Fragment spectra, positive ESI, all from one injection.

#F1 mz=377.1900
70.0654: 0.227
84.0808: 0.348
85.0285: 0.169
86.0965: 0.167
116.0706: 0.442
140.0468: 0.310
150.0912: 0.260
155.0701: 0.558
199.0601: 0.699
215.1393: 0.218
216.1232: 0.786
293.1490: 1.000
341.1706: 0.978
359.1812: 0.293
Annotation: Likely formula C16H28N2O8 ([M+H]+, ion C16H29N2O8+). Confidence 0.86. Retention time: 38 s.
Candidates for C16H28N2O8 [M+H]+, with the chance of each: CC(C)C(NCC(=O)C(O)C(O)C(O)CO)C(=O)N1CCCC1C(=O)O (in silico) (0.09); CC(C)C(NCC1(O)OC(CO)C(O)C1O)C(=O)N1CCCC1C(=O)O (in silico) (0.05); not listed (0.86)
Peak formulas, by exact mass: 70.0654 = C4H8N+; 84.0808 = C5H10N+; 85.0285 = C4H5O2+; 86.0965 = C5H12N+; 116.0706 = C5H10NO2+; 140.0468 = C7H8O3+•; 150.0912 = C9H12NO+; 155.0701 = C8H11O3+; 199.0601 = C9H11O5+; 215.1393 = C10H19N2O3+; 216.1232 = C10H18NO4+; 293.1490 = C15H21N2O4+ (loss of CH8O4); 341.1706 = C16H25N2O6+ (loss of 2 H2O); 359.1812 = C16H27N2O7+ (loss of H2O)

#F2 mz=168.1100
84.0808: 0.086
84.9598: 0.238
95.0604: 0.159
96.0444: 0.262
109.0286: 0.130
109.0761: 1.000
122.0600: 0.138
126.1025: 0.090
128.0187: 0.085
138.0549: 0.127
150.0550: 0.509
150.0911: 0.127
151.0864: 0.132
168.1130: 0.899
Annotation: Low-mass fragments fit 84.0808 C5H10N+. Formula: undetermined. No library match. Retention time: 21 s.

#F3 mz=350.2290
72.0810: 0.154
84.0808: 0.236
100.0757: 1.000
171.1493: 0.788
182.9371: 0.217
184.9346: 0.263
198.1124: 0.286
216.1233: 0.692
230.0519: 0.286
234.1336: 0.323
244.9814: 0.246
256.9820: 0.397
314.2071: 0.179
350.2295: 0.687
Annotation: Likely formula C15H31N3O6 ([M+H]+, ion C15H32N3O6+). Confidence 0.74. Retention time: 15 s.
Peak formulas, by exact mass: 72.0810 = C4H10N+; 84.0808 = C5H10N+; 100.0757 = C5H10NO+; 171.1493 = C9H19N2O+; 216.1233 = C10H18NO4+; 234.1336 = C10H20NO5+; 314.2071 = C15H28N3O4+ (loss of 2 H2O); 350.2295 = C15H32N3O6+ precursor

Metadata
Source given for the study: environmental samples
MS platform: Q Exactive
Preparation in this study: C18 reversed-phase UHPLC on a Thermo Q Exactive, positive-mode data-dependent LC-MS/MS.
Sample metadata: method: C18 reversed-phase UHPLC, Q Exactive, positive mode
Title: EMP 500 Metabolomics
Keywords: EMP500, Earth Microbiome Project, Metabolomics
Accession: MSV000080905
